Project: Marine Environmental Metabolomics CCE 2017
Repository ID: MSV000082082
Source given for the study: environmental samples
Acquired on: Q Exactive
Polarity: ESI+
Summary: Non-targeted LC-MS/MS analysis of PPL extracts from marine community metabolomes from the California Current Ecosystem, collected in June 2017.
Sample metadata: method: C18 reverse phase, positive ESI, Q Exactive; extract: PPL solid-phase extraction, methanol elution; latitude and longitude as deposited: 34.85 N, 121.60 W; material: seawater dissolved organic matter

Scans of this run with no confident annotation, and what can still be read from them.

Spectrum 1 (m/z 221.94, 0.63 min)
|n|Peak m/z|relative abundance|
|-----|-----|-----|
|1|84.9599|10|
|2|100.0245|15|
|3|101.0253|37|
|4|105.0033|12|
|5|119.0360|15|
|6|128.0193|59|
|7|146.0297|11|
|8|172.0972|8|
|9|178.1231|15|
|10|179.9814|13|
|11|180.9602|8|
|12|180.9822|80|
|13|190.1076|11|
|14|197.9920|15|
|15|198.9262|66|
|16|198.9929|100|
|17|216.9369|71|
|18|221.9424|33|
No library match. No formula scored well.

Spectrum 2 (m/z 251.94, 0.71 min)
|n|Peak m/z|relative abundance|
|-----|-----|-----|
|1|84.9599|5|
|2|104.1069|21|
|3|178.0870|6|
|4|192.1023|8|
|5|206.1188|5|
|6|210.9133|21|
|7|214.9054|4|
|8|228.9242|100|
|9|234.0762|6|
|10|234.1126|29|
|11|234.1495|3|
Likely inorganic or metal-containing ion. Estimated probability 0.80.

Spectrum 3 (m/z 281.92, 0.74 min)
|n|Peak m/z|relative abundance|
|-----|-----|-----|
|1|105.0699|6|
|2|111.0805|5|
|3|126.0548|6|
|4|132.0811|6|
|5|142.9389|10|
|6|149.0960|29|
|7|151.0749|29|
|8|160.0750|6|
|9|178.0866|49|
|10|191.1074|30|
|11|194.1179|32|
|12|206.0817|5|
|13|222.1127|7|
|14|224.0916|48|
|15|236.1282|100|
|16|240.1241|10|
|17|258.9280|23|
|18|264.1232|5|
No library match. No formula scored well.
